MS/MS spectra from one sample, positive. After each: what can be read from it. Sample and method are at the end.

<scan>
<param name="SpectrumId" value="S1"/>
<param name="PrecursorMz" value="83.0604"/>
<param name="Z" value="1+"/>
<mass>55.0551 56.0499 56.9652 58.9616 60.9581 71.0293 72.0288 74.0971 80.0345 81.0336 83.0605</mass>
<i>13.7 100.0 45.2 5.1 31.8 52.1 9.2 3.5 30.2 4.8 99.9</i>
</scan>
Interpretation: Composition C4H7N2+; not identified further. A better scan would help confirm this. Retention time: 3.9 min.

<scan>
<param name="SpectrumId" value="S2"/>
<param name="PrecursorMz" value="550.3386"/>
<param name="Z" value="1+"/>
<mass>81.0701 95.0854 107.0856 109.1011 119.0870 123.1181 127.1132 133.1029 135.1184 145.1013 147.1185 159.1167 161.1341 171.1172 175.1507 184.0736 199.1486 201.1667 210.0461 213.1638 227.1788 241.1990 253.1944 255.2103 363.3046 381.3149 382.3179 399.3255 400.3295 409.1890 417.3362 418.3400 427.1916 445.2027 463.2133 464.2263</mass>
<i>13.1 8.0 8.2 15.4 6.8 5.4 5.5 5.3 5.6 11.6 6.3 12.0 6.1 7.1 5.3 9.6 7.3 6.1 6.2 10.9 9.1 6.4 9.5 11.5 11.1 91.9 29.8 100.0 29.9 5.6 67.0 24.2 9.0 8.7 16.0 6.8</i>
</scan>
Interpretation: Likely formula C27H48O8S ([M+NH4]+, ion C27H52NO8S+). Retention time: 3.9 min.

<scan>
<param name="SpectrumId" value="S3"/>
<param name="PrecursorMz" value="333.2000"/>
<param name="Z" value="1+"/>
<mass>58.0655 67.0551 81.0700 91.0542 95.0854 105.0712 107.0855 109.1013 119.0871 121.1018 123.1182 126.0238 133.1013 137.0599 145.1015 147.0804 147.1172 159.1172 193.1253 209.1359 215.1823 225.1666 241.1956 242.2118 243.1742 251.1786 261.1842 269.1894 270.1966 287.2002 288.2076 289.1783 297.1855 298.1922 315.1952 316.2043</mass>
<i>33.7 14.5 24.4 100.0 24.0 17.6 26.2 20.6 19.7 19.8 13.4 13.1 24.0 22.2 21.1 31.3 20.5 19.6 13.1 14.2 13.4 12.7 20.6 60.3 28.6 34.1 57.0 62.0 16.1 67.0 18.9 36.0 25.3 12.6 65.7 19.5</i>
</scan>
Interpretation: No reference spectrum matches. No formula scored well. Low-mass fragments fit 159.1172 C12H15+, 147.1172 C11H15+, 145.1015 C11H13+, 133.1013 C10H13+, 121.1018 C9H13+, 109.1013 C8H13+, 107.0855 C8H11+, 95.0854 C7H11+, 91.0542 C7H7+, 81.0700 C6H9+, 67.0551 C5H7+, 58.0655 C3H8N+. Often a marker: 91.0542 (benzyl or tropylium); isomers are possible. Retention time: 3.9 min.

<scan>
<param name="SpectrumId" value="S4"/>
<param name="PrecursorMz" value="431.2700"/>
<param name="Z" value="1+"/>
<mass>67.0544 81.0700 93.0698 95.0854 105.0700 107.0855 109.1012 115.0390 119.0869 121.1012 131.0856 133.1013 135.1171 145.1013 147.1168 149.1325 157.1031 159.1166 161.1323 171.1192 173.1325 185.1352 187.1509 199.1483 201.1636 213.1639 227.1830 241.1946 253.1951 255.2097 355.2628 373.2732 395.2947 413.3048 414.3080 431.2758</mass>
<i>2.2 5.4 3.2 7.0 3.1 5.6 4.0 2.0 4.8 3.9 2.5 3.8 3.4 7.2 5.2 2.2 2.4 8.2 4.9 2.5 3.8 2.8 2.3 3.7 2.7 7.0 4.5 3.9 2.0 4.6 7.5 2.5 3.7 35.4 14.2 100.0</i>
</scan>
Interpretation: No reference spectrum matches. No formula scored well. Neutral losses: HCl to 395.2947. Low-mass fragments fit 173.1325 C13H17+, 161.1323 C12H17+, 159.1166 C12H15+, 149.1325 C11H17+, 147.1168 C11H15+, 145.1013 C11H13+, 135.1171 C10H15+, 133.1013 C10H13+, 131.0856 C10H11+, 121.1012 C9H13+, 115.0390 C5H7O3+, 109.1012 C8H13+, 107.0855 C8H11+, 105.0700 C8H9+, 95.0854 C7H11+, 93.0698 C7H9+, 81.0700 C6H9+, 67.0544 C5H7+. Retention time: 4.0 min.

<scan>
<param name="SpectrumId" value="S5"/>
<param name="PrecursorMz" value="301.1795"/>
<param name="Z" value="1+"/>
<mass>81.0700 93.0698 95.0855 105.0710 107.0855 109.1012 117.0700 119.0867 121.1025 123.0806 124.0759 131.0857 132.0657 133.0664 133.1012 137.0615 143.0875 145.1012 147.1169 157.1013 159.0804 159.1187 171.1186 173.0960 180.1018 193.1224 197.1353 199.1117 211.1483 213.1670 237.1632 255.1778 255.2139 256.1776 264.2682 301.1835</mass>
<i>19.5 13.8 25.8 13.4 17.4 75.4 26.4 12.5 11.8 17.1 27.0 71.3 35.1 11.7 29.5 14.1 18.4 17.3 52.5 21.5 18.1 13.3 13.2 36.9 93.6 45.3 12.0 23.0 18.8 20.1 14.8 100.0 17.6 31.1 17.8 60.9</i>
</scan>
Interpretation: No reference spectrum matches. No formula scored well. Neutral losses: CH2O2 + H2O to 237.1632. Low-mass fragments fit 157.1013 C12H13+, 147.1169 C11H15+, 145.1012 C11H13+, 133.1012 C10H13+, 131.0857 C10H11+, 124.0759 C7H10NO+, 117.0700 C9H9+, 109.1012 C8H13+, 107.0855 C8H11+, 95.0855 C7H11+, 93.0698 C7H9+, 81.0700 C6H9+. Retention time: 3.9 min.

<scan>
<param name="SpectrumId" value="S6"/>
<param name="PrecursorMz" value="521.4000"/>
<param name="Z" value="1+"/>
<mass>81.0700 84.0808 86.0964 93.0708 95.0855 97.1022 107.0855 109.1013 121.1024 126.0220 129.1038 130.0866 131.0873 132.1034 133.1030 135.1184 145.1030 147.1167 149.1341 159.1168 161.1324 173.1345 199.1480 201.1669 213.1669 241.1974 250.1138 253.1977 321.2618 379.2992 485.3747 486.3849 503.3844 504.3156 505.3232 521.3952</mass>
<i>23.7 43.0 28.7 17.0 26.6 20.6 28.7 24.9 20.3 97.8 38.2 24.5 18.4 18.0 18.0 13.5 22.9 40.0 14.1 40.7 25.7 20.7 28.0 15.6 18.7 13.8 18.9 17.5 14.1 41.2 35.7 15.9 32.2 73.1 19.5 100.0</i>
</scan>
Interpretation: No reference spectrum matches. No formula scored well. Low-mass fragments fit 161.1324 C12H17+, 159.1168 C12H15+, 147.1167 C11H15+, 130.0866 C6H12NO2+, 109.1013 C8H13+, 107.0855 C8H11+, 95.0855 C7H11+, 93.0708 C7H9+, 86.0964 C5H12N+, 84.0808 C5H10N+, 81.0700 C6H9+. Often a marker: 86.0964 (leucine or isoleucine immonium), 84.0808 (lysine or pipecolate immonium); isomers are possible. Retention time: 3.9 min.

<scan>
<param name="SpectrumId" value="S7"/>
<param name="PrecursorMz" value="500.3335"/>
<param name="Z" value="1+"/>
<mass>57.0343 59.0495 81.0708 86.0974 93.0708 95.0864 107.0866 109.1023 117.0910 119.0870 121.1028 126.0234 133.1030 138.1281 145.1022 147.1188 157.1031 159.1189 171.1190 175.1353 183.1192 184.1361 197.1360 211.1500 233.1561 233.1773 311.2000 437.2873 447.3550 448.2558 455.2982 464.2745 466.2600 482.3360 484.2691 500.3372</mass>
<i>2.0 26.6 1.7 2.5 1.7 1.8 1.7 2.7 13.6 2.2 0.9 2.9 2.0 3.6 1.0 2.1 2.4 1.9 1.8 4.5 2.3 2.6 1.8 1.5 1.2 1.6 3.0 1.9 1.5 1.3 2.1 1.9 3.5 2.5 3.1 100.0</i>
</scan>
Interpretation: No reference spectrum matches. No formula scored well. Low-mass fragments fit 138.1281 C9H16N+, 95.0864 C7H11+, 93.0708 C7H9+, 86.0974 C5H12N+, 81.0708 C6H9+, 59.0495 C3H7O+, 57.0343 C3H5O+. Retention time: 3.9 min.

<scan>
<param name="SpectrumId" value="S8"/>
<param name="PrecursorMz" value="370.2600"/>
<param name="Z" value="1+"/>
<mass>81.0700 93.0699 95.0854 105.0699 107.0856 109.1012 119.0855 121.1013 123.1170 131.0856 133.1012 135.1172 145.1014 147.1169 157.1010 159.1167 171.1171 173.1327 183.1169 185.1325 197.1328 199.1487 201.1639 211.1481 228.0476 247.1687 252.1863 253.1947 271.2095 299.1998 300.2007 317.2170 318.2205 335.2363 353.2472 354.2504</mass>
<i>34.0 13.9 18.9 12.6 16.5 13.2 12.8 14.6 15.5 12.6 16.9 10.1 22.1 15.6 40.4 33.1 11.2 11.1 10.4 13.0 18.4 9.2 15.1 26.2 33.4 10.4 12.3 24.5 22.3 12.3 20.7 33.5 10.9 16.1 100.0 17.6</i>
<label>"C6H9+" "C7H9+" "C7H11+" "C8H9+" "C8H11+" "C8H13+" "C9H11+" "C9H13+" "C9H15+" "C10H11+" "C10H13+" "C10H15+" "C11H13+" "C11H15+" "C12H13+" "C12H15+" "C13H15+" "C13H17+" "C14H15+" "C14H17+" "C15H17+" "C15H19+" "C15H21+" "" "" "" "C19H24+•" "C19H25+" "" "C20H27O2+ (H9NO3 lost)" "" "" "" "" "" ""</label>
</scan>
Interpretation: Likely formula C20H32O5 ([M+NH4]+, ion C20H36NO5+). Retention time: 4.0 min.

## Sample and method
Organism or sample type: Mus musculus
Instrument: Q Exactive
Genotype: Ldlr knockout
Health: healthy
Material: feces
Treatment: air (control)
Medium: high-fat diet
Time: age 15 weeks
Method: RPLC positive mode Q Exactive
Project: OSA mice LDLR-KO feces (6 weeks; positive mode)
